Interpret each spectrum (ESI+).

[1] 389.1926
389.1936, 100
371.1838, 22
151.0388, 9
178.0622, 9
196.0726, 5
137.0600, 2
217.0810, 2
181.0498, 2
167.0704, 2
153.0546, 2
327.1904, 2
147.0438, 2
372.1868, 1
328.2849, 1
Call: Tentative composition C20H30NaO6+. (p = 0.76). Retention 3.5 min.
Annotated peaks: m/z 389.1936 C20H30NaO6+ (precursor); m/z 371.1838 C20H28NaO5+ (loss of H2O); m/z 196.0726 C10H12O4+•; m/z 181.0498 C9H9O4+; m/z 178.0622 C10H10O3+•; m/z 167.0704 C9H11O3+; m/z 153.0546 C8H9O3+; m/z 151.0388 C8H7O3+; m/z 147.0438 C9H7O2+; m/z 137.0600 C8H9O2+
Ranked candidates for C20H30O6 [M+Na]+: C=C1C2CCC3C45COC(O)(C(O)C4C(C)(C)CCC5O)C3(C1O)C2O, p=13%; not listed, p=87%

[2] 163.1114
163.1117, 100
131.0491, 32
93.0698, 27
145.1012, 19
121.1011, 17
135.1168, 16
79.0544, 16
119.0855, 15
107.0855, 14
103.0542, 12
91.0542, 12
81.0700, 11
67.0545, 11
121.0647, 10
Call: The ion is C11H15O+. (p = 1.00). Retention 3.5 min.
Annotated peaks: m/z 163.1117 C11H15O+ (precursor); m/z 145.1012 C11H13+ (loss of H2O); m/z 135.1168 C10H15+ (loss of CO); m/z 121.1011 C9H13+ (loss of C2H2O); m/z 121.0647 C8H9O+ (loss of C3H6); m/z 119.0855 C9H11+ (loss of C2H4O); m/z 107.0855 C8H11+ (loss of C3H4O); m/z 103.0542 C8H7+ (loss of C3H8O); m/z 93.0698 C7H9+ (loss of C4H6O); m/z 91.0542 C7H7+ (loss of C4H8O); m/z 81.0700 C6H9+ (loss of C5H6O); m/z 79.0544 C6H7+ (loss of C5H8O); m/z 67.0545 C5H7+ (loss of C6H8O)

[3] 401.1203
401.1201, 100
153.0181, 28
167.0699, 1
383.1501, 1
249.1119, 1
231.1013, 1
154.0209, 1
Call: Tentative composition C19H22NaO8+. (p = 0.71). Retention 3.5 min.
Annotated peaks: m/z 401.1201 C19H22NaO8+ (precursor); m/z 249.1119 C14H17O4+ (loss of C5H5NaO4); m/z 167.0699 C9H11O3+; m/z 153.0181 C7H5O4+

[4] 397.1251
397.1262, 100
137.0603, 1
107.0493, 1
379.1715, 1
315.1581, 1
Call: Likely formula C20H22O7 ([M+Na]+, ion C20H22NaO7+). (p = 0.85). Retention 3.2 min.
Annotated peaks: m/z 397.1262 C20H22NaO7+ (precursor); m/z 137.0603 C8H9O2+; m/z 107.0493 C7H7O+
Ranked candidates for C20H22O7 [M+Na]+: Nortrachelogenin, COc1cc(CC2COC(=O)C2(O)Cc2ccc(O)c(OC)c2)ccc1O, p=30%; COc1ccc(CC2COc3c(OC)c(O)c(C)c(OC)c3C2=O)c(O)c1, p=19%; COc1cccc(CC2COc3c(OC)c(O)c(C)c(OC)c3C2=O)c1O, p=6%; not listed, p=45%

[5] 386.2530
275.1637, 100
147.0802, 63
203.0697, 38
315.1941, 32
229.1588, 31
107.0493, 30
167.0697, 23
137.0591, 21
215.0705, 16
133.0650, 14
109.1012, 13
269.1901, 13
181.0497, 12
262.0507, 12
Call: Likely formula C20H32O6 ([M+NH4]+, ion C20H36NO6+). (p = 0.77). Retention 3.5 min.
Annotated peaks: m/z 275.1637 C17H23O3+ (loss of C3H13NO3); m/z 269.1901 C19H25O+ (loss of CH11NO5); m/z 203.0697 C12H11O3+ (loss of C8H25NO3); m/z 181.0497 C9H9O4+; m/z 167.0697 C9H11O3+; m/z 147.0802 C10H11O+; m/z 137.0591 C8H9O2+; m/z 133.0650 C9H9O+; m/z 109.1012 C8H13+; m/z 107.0493 C7H7O+

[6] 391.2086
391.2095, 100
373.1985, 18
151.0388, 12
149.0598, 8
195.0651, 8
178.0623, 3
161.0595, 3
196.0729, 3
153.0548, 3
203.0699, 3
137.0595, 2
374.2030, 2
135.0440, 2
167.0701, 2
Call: Tentative composition C20H32NaO6+. (p = 0.64). Retention 3.5 min.
Annotated peaks: m/z 391.2095 C20H32NaO6+ (precursor); m/z 373.1985 C20H30NaO5+ (loss of H2O); m/z 203.0699 C12H11O3+ (loss of C8H21NaO3); m/z 196.0729 C10H12O4+•; m/z 195.0651 C10H11O4+ (loss of C10H21NaO2); m/z 178.0623 C10H10O3+•; m/z 167.0701 C9H11O3+; m/z 161.0595 C10H9O2+; m/z 153.0548 C8H9O3+; m/z 151.0388 C8H7O3+; m/z 149.0598 C9H9O2+; m/z 137.0595 C8H9O2+; m/z 135.0440 C8H7O2+

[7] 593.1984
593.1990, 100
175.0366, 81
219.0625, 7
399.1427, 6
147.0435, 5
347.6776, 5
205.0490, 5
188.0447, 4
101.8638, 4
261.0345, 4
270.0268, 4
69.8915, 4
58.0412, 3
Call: Likely formula C30H34O11 ([M+Na]+, ion C30H34NaO11+). (p = 0.81). Retention 3.3 min.
Annotated peaks: m/z 593.1990 C30H34NaO11+ (precursor); m/z 399.1427 C22H23O7+ (loss of C8H11NaO4); m/z 219.0625 C10H12NaO4+; m/z 205.0490 C11H9O4+; m/z 175.0366 C8H8NaO3+; m/z 147.0435 C9H7O2+

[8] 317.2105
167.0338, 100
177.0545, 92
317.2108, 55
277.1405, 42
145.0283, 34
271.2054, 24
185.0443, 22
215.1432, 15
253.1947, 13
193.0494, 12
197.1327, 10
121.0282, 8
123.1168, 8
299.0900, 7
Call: The ion is C20H29O3+. (p = 0.96). Retention 3.4 min.
Annotated peaks: m/z 317.2108 C20H29O3+ (precursor); m/z 271.2054 C19H27O+ (loss of CH2O2); m/z 253.1947 C19H25+ (loss of CH2O2 + H2O); m/z 215.1432 C15H19O+ (loss of C5H10O2); m/z 197.1327 C15H17+ (loss of C5H12O3); m/z 177.0545 C10H9O3+ (loss of C10H20); m/z 145.0283 C9H5O2+ (loss of C11H24O); m/z 123.1168 C9H15+ (loss of C11H14O3); m/z 121.0282 C7H5O2+ (loss of C13H24O)

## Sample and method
MS platform: Q Exactive
Preparation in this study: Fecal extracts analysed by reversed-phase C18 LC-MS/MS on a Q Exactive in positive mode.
Run type: medium control
Title: ONR Primary - Rat - fecal
Keywords: ONR, Stool, metabolomics, sleep, GNPS
